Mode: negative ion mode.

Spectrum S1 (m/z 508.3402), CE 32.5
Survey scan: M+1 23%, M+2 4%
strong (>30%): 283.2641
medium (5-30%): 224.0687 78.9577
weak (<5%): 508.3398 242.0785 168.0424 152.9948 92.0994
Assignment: Likely formula C25H52NO7P ([M-H]-, ion C25H51NO7P-). RT 156 s.

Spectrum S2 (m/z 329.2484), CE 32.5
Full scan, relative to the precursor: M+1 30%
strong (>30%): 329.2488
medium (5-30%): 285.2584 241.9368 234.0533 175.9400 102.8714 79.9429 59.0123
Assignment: Composition C22H33O2-; not identified further. RT 158 s.

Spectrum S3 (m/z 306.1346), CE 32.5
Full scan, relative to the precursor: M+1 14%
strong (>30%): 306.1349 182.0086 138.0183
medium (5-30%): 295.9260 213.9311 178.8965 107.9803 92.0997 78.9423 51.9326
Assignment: Likely formula C16H21NO5 ([M-H]-, ion C16H20NO5-). A better scan would help confirm this. Estimated probability 0.84. RT 158 s.
Peak formulas, by exact mass: m/z 306.1349 precursor | m/z 182.0086 C7H4NO5- | m/z 138.0183 C6H4NO3-

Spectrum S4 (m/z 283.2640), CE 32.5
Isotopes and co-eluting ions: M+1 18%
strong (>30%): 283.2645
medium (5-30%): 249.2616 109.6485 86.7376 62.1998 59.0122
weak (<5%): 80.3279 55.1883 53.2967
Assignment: Tentative composition C18H35O2-. A better scan would help confirm this. RT 159 s.

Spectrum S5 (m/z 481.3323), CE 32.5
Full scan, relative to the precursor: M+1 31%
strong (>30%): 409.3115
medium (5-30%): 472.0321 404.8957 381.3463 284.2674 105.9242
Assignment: Tentative composition C31H45O4-. A better scan would help confirm this. RT 160 s.

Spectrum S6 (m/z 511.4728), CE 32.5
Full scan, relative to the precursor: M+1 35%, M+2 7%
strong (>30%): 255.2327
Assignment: Composition C32H63O4-; not identified further. RT 161 s.

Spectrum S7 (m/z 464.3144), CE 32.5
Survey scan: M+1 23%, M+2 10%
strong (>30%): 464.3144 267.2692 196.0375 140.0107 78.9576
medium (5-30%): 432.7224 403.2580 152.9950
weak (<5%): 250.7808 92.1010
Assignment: Composition C23H47NO6P-; not identified further. RT 164 s.

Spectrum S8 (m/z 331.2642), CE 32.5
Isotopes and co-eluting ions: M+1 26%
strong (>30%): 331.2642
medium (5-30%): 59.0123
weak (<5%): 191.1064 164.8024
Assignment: Tentative composition C22H35O2-. May be an in-source fragment. RT 165 s.

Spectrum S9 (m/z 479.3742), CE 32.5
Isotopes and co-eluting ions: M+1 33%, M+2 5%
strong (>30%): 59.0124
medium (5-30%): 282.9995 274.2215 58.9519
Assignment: Tentative composition C29H51O5-. RT 166 s.

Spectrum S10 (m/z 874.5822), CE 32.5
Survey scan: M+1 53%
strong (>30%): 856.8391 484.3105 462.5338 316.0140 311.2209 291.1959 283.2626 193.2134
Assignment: Tentative composition C46H85NO12P-. A better scan would help confirm this. RT 171 s.

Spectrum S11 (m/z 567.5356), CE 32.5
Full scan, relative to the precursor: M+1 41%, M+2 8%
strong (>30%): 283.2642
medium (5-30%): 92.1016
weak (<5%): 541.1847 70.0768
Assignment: Composition C36H71O4-; not identified further. RT 175 s.

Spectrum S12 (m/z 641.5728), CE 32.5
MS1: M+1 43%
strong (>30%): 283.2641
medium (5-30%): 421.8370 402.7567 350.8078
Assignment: Composition C39H77O6-; not identified further. RT 175 s.

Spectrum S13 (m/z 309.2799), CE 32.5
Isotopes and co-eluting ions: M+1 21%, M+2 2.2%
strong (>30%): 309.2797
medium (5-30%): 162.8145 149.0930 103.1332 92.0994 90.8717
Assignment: Composition C20H37O2-; not identified further. RT 177 s.

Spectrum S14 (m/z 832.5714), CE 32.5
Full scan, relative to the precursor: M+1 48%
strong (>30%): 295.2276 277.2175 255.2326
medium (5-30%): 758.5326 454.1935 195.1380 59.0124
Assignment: Tentatively the lipid PC 34:2;O (C42H80NO9P, [M+CH3COO]-). Estimated probability 0.61. RT 177 s.
Peak formulas, by exact mass: m/z 758.5326 C41H77NO9P- | m/z 255.2326 C16H31O2- | m/z 195.1380 C12H19O2-

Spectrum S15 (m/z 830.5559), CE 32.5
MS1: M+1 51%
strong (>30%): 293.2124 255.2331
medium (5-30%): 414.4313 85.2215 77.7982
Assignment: Tentative composition C44H81NO11P-. RT 179 s.

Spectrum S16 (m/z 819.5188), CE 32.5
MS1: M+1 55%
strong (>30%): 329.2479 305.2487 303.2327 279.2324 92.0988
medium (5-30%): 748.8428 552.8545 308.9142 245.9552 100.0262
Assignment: Tentative composition C46H76O10P-. RT 184 s.

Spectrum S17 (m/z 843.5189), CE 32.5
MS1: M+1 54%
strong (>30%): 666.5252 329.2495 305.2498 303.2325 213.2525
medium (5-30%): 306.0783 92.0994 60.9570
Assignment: Tentative composition C48H76O10P-. RT 184 s.

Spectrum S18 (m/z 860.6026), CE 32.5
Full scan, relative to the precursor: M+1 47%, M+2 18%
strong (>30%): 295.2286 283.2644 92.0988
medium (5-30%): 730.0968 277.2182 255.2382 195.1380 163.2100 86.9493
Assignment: Composition C46H87NO11P-; not identified further. A better scan would help confirm this. RT 186 s.

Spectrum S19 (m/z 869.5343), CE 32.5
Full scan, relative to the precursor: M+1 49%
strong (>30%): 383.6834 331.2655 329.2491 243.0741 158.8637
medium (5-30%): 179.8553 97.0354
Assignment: Tentative composition C50H78O10P-. A better scan would help confirm this. RT 187 s.

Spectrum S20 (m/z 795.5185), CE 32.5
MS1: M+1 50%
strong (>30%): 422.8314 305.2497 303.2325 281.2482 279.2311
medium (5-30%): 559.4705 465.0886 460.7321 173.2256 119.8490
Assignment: Tentative composition C44H76O10P-. RT 187 s.

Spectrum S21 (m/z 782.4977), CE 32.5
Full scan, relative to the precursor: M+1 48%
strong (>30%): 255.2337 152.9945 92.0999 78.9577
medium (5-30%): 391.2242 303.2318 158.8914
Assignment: Tentative composition C42H73NO10P-. This ion alone may not settle the call. RT 187 s.

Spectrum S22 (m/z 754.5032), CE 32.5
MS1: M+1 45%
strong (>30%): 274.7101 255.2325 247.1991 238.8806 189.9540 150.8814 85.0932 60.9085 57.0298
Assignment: Tentative composition C41H73NO9P-. Much of the strong signal is not assigned to this ion. RT 188 s.

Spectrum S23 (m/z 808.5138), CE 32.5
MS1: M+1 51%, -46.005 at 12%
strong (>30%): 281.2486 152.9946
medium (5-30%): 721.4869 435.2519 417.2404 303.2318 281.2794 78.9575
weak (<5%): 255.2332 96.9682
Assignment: Composition C44H75NO10P-; not identified further. RT 188 s.

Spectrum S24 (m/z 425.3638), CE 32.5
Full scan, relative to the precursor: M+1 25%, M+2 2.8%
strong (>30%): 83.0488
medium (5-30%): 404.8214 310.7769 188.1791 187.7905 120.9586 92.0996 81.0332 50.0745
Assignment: Tentative composition C26H49O4-. A better scan would help confirm this. RT 189 s.

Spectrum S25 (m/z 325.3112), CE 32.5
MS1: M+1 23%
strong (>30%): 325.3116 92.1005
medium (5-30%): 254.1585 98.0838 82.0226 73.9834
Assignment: Tentative composition C21H41O2-. RT 191 s.

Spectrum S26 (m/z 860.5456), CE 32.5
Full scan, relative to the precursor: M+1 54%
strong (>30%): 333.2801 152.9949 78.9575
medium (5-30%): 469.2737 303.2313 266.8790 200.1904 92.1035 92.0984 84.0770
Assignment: Composition C48H79NO10P-; not identified further. RT 192 s.

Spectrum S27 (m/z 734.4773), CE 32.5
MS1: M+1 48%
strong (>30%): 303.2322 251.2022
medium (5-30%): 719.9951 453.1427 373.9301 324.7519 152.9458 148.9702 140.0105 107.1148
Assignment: Tentatively the lipid PE 36:6 (C41H70NO8P, [M-H]-). RT 194 s.

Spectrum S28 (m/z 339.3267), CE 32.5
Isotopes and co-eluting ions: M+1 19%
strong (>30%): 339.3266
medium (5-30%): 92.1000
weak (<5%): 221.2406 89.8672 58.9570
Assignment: Composition C22H43O2-; not identified further. RT 195 s.

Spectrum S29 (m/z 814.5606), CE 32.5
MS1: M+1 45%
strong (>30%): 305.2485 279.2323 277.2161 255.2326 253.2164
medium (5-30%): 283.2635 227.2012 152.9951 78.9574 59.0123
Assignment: Probably PC 34:3, C42H78NO8P, as [M+CH3COO]-. Estimated probability 0.87. RT 196 s.
Peak formulas, by exact mass: m/z 283.2635 C18H35O2- | m/z 279.2323 C18H31O2- | m/z 277.2161 C18H29O2- | m/z 255.2326 C16H31O2- | m/z 253.2164 C16H29O2- | m/z 227.2012 C14H27O2- | m/z 152.9951 C3H6O5P-

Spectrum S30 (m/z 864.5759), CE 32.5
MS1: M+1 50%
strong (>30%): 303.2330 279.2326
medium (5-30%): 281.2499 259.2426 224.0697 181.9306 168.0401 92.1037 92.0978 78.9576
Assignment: Composition C48H83NO10P-; not identified further. RT 196 s.

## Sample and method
Source: Homo sapiens
MS platform: Thermo Q Exactive Orbitrap
Extract: MeOH:MeCN:H2O (5:3:2)
Material: cultured CD34+-derived reticulocytes
Method: lipidomics, negative mode
Dataset: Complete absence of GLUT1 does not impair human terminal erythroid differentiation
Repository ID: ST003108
